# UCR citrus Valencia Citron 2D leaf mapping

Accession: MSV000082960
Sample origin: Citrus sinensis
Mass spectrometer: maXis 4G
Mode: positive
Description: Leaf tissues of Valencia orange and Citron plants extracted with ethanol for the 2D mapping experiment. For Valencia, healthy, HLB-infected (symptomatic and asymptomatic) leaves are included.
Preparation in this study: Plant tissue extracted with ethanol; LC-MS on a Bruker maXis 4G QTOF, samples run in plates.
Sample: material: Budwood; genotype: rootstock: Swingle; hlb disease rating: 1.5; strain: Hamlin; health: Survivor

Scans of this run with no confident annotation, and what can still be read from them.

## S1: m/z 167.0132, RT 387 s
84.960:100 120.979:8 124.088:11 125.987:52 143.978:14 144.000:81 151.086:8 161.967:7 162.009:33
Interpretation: Reads as inorganic or metal-containing ion.

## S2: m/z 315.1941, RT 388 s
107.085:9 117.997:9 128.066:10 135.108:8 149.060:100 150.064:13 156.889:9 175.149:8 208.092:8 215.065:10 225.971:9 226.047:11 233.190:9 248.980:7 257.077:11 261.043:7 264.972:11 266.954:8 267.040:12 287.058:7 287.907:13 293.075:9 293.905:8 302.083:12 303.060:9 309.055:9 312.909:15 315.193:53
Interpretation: Best ion formula, uncertain: C18H28NaO3+. Another ion of the same compound would help confirm this.

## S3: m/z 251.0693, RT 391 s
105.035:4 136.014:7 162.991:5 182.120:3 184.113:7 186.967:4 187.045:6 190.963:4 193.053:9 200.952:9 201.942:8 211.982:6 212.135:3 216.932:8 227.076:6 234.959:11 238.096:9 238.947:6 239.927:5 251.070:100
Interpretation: Best ion formula, uncertain: C14H12NaO3+. Another ion of the same compound would help confirm this.

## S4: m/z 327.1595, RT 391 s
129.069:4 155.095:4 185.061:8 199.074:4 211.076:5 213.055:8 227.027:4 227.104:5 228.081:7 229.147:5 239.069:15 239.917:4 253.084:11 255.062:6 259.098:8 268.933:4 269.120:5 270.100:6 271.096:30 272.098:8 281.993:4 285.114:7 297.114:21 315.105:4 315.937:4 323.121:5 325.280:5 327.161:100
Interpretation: Losses from the precursor: C3H6 to 285.114, C4H8 to 271.096, C5H8 to 259.098. Fragment formulas: 297.114 C18H17O4+, 271.096 C16H15O4+, 253.084 C16H13O3+, 239.069 C15H11O3+. Likely formula C20H22O4 ([M+H]+, ion C20H23O4+).

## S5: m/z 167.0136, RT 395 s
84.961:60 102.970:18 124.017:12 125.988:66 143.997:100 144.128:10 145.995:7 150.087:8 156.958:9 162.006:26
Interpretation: Reads as inorganic or metal-containing ion.

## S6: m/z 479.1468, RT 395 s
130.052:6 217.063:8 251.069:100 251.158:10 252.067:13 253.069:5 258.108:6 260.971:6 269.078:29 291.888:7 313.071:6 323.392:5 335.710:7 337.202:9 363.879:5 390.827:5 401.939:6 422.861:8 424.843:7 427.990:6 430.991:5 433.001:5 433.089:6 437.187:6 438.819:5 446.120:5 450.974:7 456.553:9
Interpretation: The ion is C28H24NaO6+. A better scan would help confirm this.

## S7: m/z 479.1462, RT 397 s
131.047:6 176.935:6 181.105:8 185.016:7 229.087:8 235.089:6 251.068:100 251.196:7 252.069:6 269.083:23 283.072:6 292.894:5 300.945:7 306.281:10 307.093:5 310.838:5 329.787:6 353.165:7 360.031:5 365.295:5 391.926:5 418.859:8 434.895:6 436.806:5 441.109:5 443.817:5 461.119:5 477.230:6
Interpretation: The ion is C28H24NaO6+. A better scan would help confirm this.

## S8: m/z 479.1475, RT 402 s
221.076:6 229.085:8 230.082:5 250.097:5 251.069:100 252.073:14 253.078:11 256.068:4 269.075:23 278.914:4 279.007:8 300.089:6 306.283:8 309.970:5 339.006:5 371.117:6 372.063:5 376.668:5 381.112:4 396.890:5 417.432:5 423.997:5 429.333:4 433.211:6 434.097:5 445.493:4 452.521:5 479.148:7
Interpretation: The ion is C28H24NaO6+. A better scan would help confirm this.

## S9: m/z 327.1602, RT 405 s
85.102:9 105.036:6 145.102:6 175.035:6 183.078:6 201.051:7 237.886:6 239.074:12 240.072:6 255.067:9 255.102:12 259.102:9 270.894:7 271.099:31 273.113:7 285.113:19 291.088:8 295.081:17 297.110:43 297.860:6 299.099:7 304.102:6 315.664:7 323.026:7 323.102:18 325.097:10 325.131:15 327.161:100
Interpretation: Losses from the precursor: C3H6 to 285.113, C4H8 to 271.099. Peaks explained: 297.110 C18H17O4+, 285.113 C17H17O4+. Best ion formula, uncertain: C20H23O4+.

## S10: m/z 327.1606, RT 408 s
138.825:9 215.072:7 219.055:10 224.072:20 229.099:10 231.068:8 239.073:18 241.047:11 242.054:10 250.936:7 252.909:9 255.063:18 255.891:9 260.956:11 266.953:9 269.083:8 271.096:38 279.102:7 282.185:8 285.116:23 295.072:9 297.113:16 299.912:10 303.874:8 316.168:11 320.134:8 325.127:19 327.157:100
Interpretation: Losses from the precursor: C4H8 to 271.096. Best ion formula, uncertain: C20H23O4+. A better scan would help confirm this.

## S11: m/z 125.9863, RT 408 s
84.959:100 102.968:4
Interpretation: Probably not a sample metabolite as such: calcium adduct ion, CaC3H4NO2+. A better scan would help confirm this.

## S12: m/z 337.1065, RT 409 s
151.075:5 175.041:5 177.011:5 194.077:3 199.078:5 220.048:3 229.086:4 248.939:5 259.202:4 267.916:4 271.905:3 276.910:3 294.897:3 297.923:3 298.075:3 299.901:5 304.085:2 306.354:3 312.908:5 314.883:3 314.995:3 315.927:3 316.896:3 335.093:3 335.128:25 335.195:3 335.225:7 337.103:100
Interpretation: Best ion formula, uncertain: C20H17O5+. A better scan would help confirm this.

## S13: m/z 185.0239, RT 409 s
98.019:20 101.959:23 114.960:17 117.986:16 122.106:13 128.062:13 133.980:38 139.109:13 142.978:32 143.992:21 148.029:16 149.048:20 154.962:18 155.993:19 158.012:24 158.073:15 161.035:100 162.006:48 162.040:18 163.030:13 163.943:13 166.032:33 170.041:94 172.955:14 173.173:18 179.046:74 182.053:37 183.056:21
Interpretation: Losses from the precursor: HCN to 158.012, HCl to 149.048, C3H6 to 142.978. No confident formula. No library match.

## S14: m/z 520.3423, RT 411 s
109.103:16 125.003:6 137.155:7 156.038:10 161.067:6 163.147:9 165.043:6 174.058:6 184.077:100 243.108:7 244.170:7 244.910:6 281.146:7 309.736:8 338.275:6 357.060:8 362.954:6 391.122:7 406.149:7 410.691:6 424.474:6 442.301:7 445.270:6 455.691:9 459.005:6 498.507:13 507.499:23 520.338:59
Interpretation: A weak lead: LPC 18:2, C26H50NO7P, [M+H]+. A better scan would help confirm this.

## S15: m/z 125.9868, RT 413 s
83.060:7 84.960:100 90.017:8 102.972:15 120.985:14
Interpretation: Reads as inorganic or metal-containing ion.

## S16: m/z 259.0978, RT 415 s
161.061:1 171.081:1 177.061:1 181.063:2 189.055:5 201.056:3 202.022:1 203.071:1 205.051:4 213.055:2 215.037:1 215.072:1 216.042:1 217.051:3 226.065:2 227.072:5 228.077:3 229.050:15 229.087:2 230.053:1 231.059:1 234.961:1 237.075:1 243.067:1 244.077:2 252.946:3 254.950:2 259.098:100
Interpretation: Losses from the precursor: CH2O to 229.087, CH4O to 227.072, C3H6 to 217.051, C2H6O to 213.055. Main product ions: 229.050 C13H9O4+, 217.051 C12H9O4+, 205.051 C11H9O4+, 189.055 C11H9O3+. Likely formula C15H14O4 ([M+H]+, ion C15H15O4+).
Chance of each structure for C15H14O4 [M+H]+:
  Xanthoxyletin, COc1c2c(cc3oc(=O)ccc13)OC(C)(C)C=C2 (0.24)
  5-Methoxyseselin, COc1cc2c(c3oc(=O)ccc13)C=CC(C)(C)O2 (0.07)
  something else (0.69)

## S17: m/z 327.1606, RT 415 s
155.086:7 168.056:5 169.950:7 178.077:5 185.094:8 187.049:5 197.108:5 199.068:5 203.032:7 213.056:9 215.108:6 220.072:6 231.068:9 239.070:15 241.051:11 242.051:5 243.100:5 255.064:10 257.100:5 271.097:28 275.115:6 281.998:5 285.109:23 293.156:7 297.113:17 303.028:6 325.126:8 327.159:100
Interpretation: Losses from the precursor: C4H8 to 271.097. Assigned ions: 297.113 C18H17O4+, 271.097 C16H15O4+, 239.070 C15H11O3+. Best ion formula, uncertain: C20H23O4+.

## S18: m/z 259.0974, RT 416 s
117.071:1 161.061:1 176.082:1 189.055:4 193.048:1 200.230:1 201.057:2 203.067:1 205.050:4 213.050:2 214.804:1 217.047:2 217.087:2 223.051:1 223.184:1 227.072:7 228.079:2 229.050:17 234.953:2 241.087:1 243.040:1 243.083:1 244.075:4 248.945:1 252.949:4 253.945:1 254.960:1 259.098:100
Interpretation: Losses from the precursor: CH4O to 227.072. Fragments: 229.050 C13H9O4+, 227.072 C14H11O3+, 205.050 C11H9O4+, 189.055 C11H9O3+. Likely formula C15H14O4 ([M+H]+, ion C15H15O4+).
Chance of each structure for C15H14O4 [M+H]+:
  Xanthoxyletin, COc1c2c(cc3oc(=O)ccc13)OC(C)(C)C=C2 (0.07)
  5-Methoxyseselin, COc1cc2c(c3oc(=O)ccc13)C=CC(C)(C)O2 (0.07)
  Alloxanthoxyletin, COc1cc2oc(=O)ccc2c2c1C=CC(C)(C)O2 (0.05)
  something else (0.81)

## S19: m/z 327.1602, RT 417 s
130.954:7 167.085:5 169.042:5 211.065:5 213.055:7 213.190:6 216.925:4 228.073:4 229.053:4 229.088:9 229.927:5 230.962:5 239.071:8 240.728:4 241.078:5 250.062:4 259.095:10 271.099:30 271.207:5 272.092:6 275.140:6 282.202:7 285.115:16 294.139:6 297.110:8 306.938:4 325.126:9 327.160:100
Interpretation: Losses from the precursor: C3H6 to 285.115, C4H8 to 271.099. Fragments: 271.099 C16H15O4+, 259.095 C15H15O4+, 239.071 C15H11O3+. Best ion formula, uncertain: C20H23O4+.
